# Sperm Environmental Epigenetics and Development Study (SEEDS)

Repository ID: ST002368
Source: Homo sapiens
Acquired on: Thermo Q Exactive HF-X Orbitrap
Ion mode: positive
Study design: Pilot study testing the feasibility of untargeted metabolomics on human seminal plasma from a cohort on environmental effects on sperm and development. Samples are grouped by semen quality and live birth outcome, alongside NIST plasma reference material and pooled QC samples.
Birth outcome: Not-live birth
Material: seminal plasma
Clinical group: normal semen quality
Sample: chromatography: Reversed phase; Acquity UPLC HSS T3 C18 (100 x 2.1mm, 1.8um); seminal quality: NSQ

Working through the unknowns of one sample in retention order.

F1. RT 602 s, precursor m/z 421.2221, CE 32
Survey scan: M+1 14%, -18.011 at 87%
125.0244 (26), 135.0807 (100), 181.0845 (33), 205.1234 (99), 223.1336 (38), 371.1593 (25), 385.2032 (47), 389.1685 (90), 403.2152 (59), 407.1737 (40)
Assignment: Ion formula probably C23H33O7+. A better scan would help confirm this.

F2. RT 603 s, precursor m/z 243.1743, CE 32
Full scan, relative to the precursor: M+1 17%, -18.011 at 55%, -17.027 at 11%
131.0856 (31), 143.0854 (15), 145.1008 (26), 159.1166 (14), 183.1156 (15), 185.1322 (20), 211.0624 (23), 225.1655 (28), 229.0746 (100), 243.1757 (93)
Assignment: Composition C17H23O+; not identified further. This ion alone may not settle the call.

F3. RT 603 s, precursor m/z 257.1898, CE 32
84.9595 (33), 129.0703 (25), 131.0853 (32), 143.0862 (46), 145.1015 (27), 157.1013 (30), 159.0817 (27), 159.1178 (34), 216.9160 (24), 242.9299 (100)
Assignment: Composition C18H25O+; not identified further. This ion alone may not settle the call. The spectrum may be mixed.

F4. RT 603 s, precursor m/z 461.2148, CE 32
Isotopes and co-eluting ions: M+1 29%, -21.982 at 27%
245.1105 (5), 271.1280 (11), 355.1860 (6), 357.2037 (30, C20H30NaO4+), 372.1921 (5), 399.0997 (7), 399.2144 (100, C22H32NaO5+ loss of CH2O3), 411.1686 (7), 443.2003 (22), 461.2131 (29, C23H34NaO8+ (precursor))
Assignment: Ion formula probably C23H34NaO8+. This ion alone may not settle the call.

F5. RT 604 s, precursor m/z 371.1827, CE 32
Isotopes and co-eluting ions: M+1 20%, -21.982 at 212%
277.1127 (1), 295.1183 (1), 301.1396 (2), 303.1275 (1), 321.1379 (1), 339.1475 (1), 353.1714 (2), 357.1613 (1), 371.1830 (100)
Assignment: C20H28NaO5+; most likely C20H28O5 as [M+Na]+. No structure assigned.

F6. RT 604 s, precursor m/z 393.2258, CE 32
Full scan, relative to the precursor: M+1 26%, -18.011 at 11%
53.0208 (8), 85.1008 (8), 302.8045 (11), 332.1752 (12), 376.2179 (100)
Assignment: Ion formula probably C20H34NaO6+. A better scan would help confirm this. Some main peaks are unassigned, so the spectrum may be mixed.

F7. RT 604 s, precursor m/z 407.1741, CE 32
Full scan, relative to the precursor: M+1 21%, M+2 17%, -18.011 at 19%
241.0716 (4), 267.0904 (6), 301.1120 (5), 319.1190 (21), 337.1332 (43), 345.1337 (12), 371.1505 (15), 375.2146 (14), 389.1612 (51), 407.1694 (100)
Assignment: Formula candidates: C19H24FN4O5+ (score 0.15, explains 74%).

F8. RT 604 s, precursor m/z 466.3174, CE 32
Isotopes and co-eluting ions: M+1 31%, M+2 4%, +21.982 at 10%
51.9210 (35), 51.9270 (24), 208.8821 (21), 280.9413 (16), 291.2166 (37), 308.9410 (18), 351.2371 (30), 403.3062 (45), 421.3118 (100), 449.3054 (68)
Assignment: Ion formula probably C26H44NO6+. A better scan would help confirm this. Some main peaks are unassigned, so the spectrum may be mixed.

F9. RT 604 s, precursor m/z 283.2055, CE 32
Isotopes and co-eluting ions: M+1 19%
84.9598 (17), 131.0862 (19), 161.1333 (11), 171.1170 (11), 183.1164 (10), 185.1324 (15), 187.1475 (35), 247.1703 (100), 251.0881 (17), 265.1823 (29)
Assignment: Composition C20H27O+; not identified further. Possibly formed in the source.

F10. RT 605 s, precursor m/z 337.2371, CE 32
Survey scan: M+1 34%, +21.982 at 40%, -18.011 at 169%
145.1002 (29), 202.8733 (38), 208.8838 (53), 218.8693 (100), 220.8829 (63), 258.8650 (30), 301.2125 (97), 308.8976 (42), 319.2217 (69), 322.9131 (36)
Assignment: Composition C20H33O4+; not identified further. A better scan would help confirm this. Some main peaks are unassigned, so the spectrum may be mixed.

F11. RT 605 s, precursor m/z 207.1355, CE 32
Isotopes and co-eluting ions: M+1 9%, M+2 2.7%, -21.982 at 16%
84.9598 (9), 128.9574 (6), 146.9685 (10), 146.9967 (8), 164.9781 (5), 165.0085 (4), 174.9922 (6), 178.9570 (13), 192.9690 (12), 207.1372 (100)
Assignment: Ion formula probably C11H20NaO2+. This ion alone may not settle the call.

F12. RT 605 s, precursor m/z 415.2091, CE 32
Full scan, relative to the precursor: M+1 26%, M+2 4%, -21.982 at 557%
379.1900 (1), 397.1975 (8, C22H30NaO5+ loss of H2O), 415.2088 (100, C22H32NaO6+ (precursor))
Assignment: Ion formula probably C22H32NaO6+. Possibly formed in the source.

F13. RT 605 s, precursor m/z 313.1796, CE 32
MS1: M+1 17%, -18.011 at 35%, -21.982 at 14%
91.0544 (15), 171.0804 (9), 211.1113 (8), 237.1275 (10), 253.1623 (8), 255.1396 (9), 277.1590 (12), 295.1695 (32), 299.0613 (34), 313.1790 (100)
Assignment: Neutral losses: H2O to 295.1695, 2 H2O to 277.1590. Low-mass fragments fit 91.0544 C7H7+.

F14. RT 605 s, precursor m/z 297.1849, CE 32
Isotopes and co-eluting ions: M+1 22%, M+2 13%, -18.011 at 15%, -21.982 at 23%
155.0859 (7, C12H11+), 169.1014 (10, C13H13+), 183.1171 (6, C14H15+), 185.0976 (6), 199.1119 (12, C14H15O+ loss of C6H10O), 261.1658 (6), 279.1742 (17, C20H23O+ loss of H2O), 281.0515 (12), 283.0302 (17), 297.1846 (100, C20H25O2+ (precursor))
Assignment: Ion formula probably C20H25O2+.

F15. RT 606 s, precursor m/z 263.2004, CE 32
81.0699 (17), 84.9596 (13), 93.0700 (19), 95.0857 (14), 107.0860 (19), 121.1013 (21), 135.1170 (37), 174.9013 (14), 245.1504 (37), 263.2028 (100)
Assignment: Low-mass fragments fit 135.1170 C10H15+, 121.1013 C9H13+, 107.0860 C8H11+, 95.0857 C7H11+, 93.0700 C7H9+, 81.0699 C6H9+. The spectrum may be mixed.
